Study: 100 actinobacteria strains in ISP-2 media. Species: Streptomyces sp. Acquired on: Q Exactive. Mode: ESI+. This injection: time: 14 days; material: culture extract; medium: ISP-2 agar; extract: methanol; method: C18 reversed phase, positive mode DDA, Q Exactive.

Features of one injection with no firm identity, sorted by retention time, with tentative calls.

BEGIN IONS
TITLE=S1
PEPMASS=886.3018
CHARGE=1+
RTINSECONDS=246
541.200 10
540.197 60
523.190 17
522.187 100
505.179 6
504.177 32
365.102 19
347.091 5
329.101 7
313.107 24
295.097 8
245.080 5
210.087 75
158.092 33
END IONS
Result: Best ion formula, uncertain: C45H48N3O16+. Confidence 0.57.
Peak formulas, by exact mass: 540.197 C27H30N3O9+; 522.187 C27H28N3O8+; 504.177 C27H26N3O7+; 347.091 C21H15O5+; 329.101 C18H17O6+; 313.107 C18H17O5+; 295.097 C18H15O4+; 245.080 C14H13O4+; 210.087 C9H12N3O3+; 158.092 C6H12N3O2+

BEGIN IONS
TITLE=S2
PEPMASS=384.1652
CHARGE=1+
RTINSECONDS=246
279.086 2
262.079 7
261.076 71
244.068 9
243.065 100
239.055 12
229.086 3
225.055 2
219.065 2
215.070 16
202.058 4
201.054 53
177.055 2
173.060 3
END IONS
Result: Best ion formula, uncertain: C18H26NO8+. Some main peaks are unassigned, so the spectrum may be mixed.

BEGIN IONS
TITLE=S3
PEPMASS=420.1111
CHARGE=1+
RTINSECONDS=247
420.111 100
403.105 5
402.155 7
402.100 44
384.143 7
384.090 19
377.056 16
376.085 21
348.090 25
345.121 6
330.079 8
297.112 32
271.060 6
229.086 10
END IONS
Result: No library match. Tentative formulas, best first: C20H22NO7S+ (score 0.84, explains 85%). Top candidate: [M+H]+ of C20H21NO7S. Under C20H22NO7S+: fragment formulas: 402.100 C20H20NO6S+, 384.090 C20H18NO5S+, 376.085 C18H18NO6S+, 348.090 C17H18NO5S+, 330.079 C17H16NO4S+, 297.112 C18H17O4+, 271.060 C15H11O5+, 229.086 C14H13O3+. Losses from the precursor: H2O to 402.100, 2 H2O to 384.090.

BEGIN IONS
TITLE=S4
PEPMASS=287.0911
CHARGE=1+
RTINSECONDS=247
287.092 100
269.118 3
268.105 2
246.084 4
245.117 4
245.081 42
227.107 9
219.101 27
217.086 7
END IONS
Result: Best ion formula, uncertain: C16H15O5+. Confidence 0.77.
Peak formulas, by exact mass: 287.092 precursor; 245.081 C14H13O4+ (loss of C2H2O); 217.086 C13H13O3+ (loss of C3H2O2)
Possible structures for C16H14O5 [M+H]+ (probability): (8,8-dimethyl-2-oxopyrano[2,3-f]chromen-5-yl) acetate, CC(=O)Oc1cc2c(c3oc(=O)ccc13)C=CC(C)(C)O2, p=8%; (2,2-dimethyl-8-oxopyrano[2,3-h]chromen-5-yl) acetate, CC(=O)Oc1cc2oc(=O)ccc2c2c1C=CC(C)(C)O2, p=7%; (8,8-dimethyl-4-oxopyrano[2,3-h]chromen-5-yl) acetate, CC(=O)Oc1cc2c(c3occc(=O)c13)C=CC(C)(C)O2, p=3%; something else, p=82%

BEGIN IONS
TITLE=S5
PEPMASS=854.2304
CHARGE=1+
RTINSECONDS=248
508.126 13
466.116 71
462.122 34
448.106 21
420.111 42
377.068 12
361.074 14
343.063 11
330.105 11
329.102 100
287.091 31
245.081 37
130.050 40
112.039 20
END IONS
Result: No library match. No confident formula. By mass alone: 130.050 C5H8NO3+, 112.039 C5H6NO2+.

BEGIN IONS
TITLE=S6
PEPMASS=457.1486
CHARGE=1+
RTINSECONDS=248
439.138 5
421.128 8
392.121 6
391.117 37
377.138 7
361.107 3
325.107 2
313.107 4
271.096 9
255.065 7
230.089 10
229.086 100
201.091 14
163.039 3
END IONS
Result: Best ion formula, uncertain: C24H25O9+. Confidence 0.69.
Peak formulas, by exact mass: 439.138 C24H23O8+ (loss of H2O); 421.128 C24H21O7+ (loss of 2 H2O); 391.117 C23H19O6+ (loss of CH6O3); 377.138 C23H21O5+ (loss of CH4O4); 271.096 C16H15O4+; 255.065 C15H11O4+; 229.086 C14H13O3+; 201.091 C13H13O2+

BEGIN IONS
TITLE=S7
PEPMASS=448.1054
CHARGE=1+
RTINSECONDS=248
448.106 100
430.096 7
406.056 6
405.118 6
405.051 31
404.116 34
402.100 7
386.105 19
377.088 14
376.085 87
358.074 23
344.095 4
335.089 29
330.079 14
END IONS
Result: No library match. Tentative formulas, best first: C24H19ClN3O4+ (score 0.27, explains 87%). Losses from the precursor: CO2 to 404.116.

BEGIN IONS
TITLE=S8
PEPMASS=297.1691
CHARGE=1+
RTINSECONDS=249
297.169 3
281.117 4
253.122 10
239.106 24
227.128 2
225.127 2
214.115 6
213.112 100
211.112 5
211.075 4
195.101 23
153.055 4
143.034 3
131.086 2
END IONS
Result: Best ion formula, uncertain: C16H25O5+. Another ion of the same compound would help confirm this. Confidence 0.60.
Peak formulas, by exact mass: 297.169 precursor; 213.112 C11H17O4+ (loss of C5H8O); 211.112 C15H15O+ (loss of CH10O4); 195.101 C11H15O3+

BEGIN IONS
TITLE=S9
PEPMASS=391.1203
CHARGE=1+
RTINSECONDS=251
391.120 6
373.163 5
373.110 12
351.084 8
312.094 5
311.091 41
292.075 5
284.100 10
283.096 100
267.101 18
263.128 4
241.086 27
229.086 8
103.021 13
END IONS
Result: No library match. Tentative formulas, best first: C20H23O6S+ (score 0.48, explains 71%). Losses from the precursor: H2O to 373.110.

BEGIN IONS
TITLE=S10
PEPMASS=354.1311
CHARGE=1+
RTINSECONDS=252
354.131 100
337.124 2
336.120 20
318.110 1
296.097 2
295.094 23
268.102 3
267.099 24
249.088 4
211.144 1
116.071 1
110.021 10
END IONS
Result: Best ion formula, uncertain: C18H21NNaO5+. Confidence 0.65.
Peak formulas, by exact mass: 354.131 precursor; 336.120 C18H19NNaO4+ (loss of H2O); 295.094 C16H16NaO4+ (loss of C2H5NO); 267.099 C15H16NaO3+ (loss of C3H5NO2); 249.088 C15H14NaO2+; 110.021 C3H5NNaO2+

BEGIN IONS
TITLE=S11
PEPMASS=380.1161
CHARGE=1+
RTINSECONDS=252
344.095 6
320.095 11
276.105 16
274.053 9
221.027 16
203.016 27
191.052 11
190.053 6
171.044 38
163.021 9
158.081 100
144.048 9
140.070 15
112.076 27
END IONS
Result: Best ion formula, uncertain: C18H22NO6S+. Confidence 0.69.
Peak formulas, by exact mass: 344.095 C18H18NO4S+ (loss of 2 H2O); 320.095 C16H18NO4S+ (loss of C2H4O2); 276.105 C15H18NO2S+; 274.053 C14H12NO3S+; 221.027 C11H9O3S+; 203.016 C11H7O2S+; 191.052 C11H11OS+; 190.053 C7H12NO3S+; 171.044 C11H7O2+; 163.021 C9H7OS+; 158.081 C7H12NO3+; 144.048 C6H10NOS+; 140.070 C7H10NO2+; 112.076 C6H10NO+

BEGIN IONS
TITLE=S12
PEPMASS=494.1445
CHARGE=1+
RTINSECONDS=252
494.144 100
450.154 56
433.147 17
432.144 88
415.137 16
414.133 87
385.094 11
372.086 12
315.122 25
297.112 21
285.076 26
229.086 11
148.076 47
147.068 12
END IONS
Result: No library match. Tentative formulas, best first: C26H24NO9+ (score 0.84, explains 92%); C21H29NNaO9S+ (score 0.09, explains 96%). Under C26H24NO9+: main product ions: 450.154 C25H24NO7+, 432.144 C25H22NO6+, 414.133 C25H20NO5+, 372.086 C22H14NO5+, 315.122 C18H19O5+, 297.112 C18H17O4+, 285.076 C16H13O5+, 229.086 C14H13O3+, 148.076 C9H10NO+. Losses from the precursor: CO2 to 450.154.

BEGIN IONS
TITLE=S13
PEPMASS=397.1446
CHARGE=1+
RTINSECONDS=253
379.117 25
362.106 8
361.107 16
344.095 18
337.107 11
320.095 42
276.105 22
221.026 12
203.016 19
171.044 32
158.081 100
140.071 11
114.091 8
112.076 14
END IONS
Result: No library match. No confident formula. By mass alone: 158.081 C7H12NO3+, 140.071 C7H10NO2+, 114.091 C6H12NO+, 112.076 C6H10NO+.

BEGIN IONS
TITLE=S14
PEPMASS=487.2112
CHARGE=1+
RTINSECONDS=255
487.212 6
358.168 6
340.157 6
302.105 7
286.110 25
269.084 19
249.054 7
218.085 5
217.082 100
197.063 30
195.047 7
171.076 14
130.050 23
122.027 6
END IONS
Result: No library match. Tentative formulas, best first: C22H35N2O8S+ (score 0.33, explains 96%). By mass alone: 171.076 C7H11N2O3+, 130.050 C5H8NO3+.

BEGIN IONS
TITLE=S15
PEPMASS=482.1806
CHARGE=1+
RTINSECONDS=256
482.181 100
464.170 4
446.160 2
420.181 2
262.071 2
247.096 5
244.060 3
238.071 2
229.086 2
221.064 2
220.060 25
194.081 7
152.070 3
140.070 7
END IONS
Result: Best ion formula, uncertain: C26H28NO8+. This scan alone may not settle the call. Confidence 0.74.
Peak formulas, by exact mass: 482.181 precursor; 464.170 C26H26NO7+ (loss of H2O); 446.160 C26H24NO6+ (loss of 2 H2O); 420.181 C25H26NO5+ (loss of CH2O3); 262.071 C13H12NO5+; 247.096 C14H15O4+; 244.060 C13H10NO4+; 238.071 C11H12NO5+; 229.086 C14H13O3+; 220.060 C11H10NO4+; 194.081 C10H12NO3+; 152.070 C8H10NO2+; 140.070 C7H10NO2+

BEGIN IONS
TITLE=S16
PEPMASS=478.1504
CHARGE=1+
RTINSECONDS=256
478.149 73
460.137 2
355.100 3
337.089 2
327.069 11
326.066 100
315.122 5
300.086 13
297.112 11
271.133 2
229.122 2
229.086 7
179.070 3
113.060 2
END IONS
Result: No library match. Tentative formulas, best first: C26H24NO8+ (score 0.67, explains 93%); C21H29NNaO8S+ (score 0.10, explains 97%). Under C26H24NO8+: assigned ions: 326.066 C17H12NO6+, 315.122 C18H19O5+, 300.086 C16H14NO5+, 297.112 C18H17O4+, 229.086 C14H13O3+.

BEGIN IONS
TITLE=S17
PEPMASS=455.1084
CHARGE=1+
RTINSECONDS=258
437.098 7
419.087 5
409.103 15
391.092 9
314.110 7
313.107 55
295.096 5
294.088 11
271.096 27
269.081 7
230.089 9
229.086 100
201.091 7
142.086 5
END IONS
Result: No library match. Tentative formulas, best first: C22H19N2O9+ (score 0.82, explains 96%). Top candidate: [M+H]+ of C22H18N2O9. Under C22H19N2O9+: peaks explained: 437.098 C22H17N2O8+, 419.087 C22H15N2O7+, 409.103 C21H17N2O7+, 391.092 C21H15N2O6+, 313.107 C18H17O5+, 295.096 C18H15O4+, 271.096 C16H15O4+, 269.081 C16H13O4+, 229.086 C14H13O3+, 201.091 C13H13O2+. Losses from the precursor: CH2O2 to 409.103.

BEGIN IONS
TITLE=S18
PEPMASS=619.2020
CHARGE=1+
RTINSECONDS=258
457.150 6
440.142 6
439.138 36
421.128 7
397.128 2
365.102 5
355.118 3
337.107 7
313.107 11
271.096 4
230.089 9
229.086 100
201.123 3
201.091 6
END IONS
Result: Best ion formula, uncertain: C30H35O14+. Confidence 0.57.
Peak formulas, by exact mass: 457.150 C24H25O9+; 439.138 C24H23O8+; 421.128 C24H21O7+; 365.102 C21H17O6+; 337.107 C20H17O5+; 313.107 C18H17O5+; 271.096 C16H15O4+; 229.086 C14H13O3+; 201.091 C13H13O2+

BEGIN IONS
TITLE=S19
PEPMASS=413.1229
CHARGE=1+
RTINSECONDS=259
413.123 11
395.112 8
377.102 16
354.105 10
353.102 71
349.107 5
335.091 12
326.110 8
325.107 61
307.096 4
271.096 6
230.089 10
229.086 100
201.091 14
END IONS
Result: C22H21O8+; most likely C22H20O8 as [M+H]+. No structure assigned. Confidence 0.85.
Peak formulas, by exact mass: 413.123 precursor; 395.112 C22H19O7+ (loss of H2O); 377.102 C22H17O6+ (loss of 2 H2O); 353.102 C20H17O6+ (loss of C2H4O2); 349.107 C21H17O5+ (loss of CH2O2 + H2O); 335.091 C20H15O5+ (loss of C2H6O3); 325.107 C19H17O5+ (loss of C3H4O3); 307.096 C19H15O4+; 271.096 C16H15O4+; 229.086 C14H13O3+; 201.091 C13H13O2+

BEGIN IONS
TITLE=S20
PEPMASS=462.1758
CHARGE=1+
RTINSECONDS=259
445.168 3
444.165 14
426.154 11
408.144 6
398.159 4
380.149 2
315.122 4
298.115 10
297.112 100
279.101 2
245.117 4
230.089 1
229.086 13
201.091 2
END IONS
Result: Best ion formula, uncertain: C23H28NO9+. Confidence 0.65.
Peak formulas, by exact mass: 444.165 C23H26NO8+ (loss of H2O); 426.154 C23H24NO7+ (loss of 2 H2O); 408.144 C23H22NO6+ (loss of 3 H2O); 398.159 C22H24NO6+ (loss of CH2O2 + H2O); 315.122 C18H19O5+; 297.112 C18H17O4+; 245.117 C15H17O3+; 229.086 C14H13O3+

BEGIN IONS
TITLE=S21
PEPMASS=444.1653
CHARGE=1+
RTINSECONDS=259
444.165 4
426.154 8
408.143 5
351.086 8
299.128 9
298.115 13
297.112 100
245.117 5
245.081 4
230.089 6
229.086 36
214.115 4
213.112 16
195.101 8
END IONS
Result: Best ion formula, uncertain: C23H26NO8+. Confidence 0.90.
Peak formulas, by exact mass: 444.165 precursor; 426.154 C23H24NO7+ (loss of H2O); 408.143 C23H22NO6+ (loss of 2 H2O); 351.086 C20H15O6+ (loss of C3H11NO2); 299.128 C18H19O4+; 297.112 C18H17O4+; 245.117 C15H17O3+; 229.086 C14H13O3+; 213.112 C11H17O4+; 195.101 C11H15O3+

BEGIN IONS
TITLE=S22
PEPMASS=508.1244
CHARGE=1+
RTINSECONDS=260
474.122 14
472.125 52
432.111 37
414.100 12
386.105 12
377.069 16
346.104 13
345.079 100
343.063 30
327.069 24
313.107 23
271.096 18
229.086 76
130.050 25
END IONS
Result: C23H26NO10S+; most likely C23H25NO10S as [M+H]+. No structure assigned. This scan alone may not settle the call. Confidence 0.77.
Peak formulas, by exact mass: 432.111 C21H22NO7S+ (loss of C2H4O3); 414.100 C21H20NO6S+ (loss of C2H6O4); 386.105 C20H20NO5S+; 377.069 C18H17O7S+; 346.104 C18H18O7+•; 345.079 C18H17O5S+; 343.063 C18H15O5S+; 327.069 C18H15O4S+; 313.107 C18H17O5+; 271.096 C16H15O4+; 229.086 C14H13O3+; 130.050 C5H8NO3+

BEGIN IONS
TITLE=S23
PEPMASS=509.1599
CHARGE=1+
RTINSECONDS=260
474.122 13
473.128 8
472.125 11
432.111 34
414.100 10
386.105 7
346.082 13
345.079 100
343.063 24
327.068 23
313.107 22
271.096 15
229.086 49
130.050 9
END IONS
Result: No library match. No confident formula. Losses from the precursor: H2O + NH3 to 474.122. By mass alone: 130.050 C5H8NO3+.

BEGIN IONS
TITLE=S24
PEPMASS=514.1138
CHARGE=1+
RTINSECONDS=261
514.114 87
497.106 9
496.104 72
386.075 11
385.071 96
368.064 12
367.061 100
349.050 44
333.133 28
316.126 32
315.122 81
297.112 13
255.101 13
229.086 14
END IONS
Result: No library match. Tentative formulas, best first: C23H25NNaO9S+ (score 0.82, explains 97%). Top candidate: [M+Na]+ of C23H25NO9S. Under C23H25NNaO9S+: assigned ions: 496.104 C23H23NNaO8S+, 385.071 C18H18NaO6S+, 367.061 C18H16NaO5S+, 349.050 C18H14NaO4S+, 333.133 C18H21O6+, 315.122 C18H19O5+. Losses from the precursor: H2O to 496.104, C5H7NO3 to 385.071.

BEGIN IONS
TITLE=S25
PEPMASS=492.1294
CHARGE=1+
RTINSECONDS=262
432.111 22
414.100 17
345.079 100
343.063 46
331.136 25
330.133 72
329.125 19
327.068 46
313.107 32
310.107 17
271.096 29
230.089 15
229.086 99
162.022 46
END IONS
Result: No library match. Tentative formulas, best first: C21H27NNaO9S+ (score 0.16, explains 96%).

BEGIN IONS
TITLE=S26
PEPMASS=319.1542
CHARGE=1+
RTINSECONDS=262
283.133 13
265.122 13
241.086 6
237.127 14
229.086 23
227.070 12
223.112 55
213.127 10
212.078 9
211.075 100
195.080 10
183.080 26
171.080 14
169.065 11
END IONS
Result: C18H23O5+; most likely C18H22O5 as [M+H]+. No structure assigned. Confidence 0.99.
Peak formulas, by exact mass: 283.133 C18H19O3+ (loss of 2 H2O); 265.122 C18H17O2+ (loss of 3 H2O); 241.086 C15H13O3+ (loss of C3H10O2); 237.127 C17H17O+ (loss of CH6O4); 229.086 C14H13O3+ (loss of C4H10O2); 223.112 C16H15O+ (loss of C2H8O4); 213.127 C15H17O+; 183.080 C13H11O+; 171.080 C12H11O+; 169.065 C12H9O+

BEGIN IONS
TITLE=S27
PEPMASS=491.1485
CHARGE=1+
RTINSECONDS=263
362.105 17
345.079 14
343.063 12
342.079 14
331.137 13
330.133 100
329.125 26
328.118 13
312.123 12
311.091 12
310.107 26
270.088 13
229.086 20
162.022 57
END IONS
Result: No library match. Tentative formulas, best first: C23H27N2O8S+ (score 0.10, explains 100%). Losses from the precursor: C5H7NO3 to 362.105.

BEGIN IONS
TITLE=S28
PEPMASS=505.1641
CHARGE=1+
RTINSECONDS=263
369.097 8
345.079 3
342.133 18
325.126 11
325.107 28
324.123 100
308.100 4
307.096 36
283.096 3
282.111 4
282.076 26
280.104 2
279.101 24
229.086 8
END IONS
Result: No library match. Tentative formulas, best first: C24H29N2O8S+ (score 0.12, explains 100%).

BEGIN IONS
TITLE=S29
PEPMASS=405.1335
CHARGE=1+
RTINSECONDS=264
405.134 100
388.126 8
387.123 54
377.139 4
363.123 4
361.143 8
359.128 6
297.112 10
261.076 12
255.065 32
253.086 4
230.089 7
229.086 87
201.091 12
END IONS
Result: C24H21O6+; most likely C24H20O6 as [M+H]+. No structure assigned. Confidence 0.84.
Peak formulas, by exact mass: 405.134 precursor; 387.123 C24H19O5+ (loss of H2O); 377.139 C23H21O5+ (loss of CO); 363.123 C22H19O5+ (loss of C2H2O); 361.143 C23H21O4+ (loss of CO2); 359.128 C23H19O4+ (loss of CH2O2); 297.112 C18H17O4+; 261.076 C14H13O5+; 255.065 C15H11O4+; 253.086 C16H13O3+; 229.086 C14H13O3+; 201.091 C13H13O2+
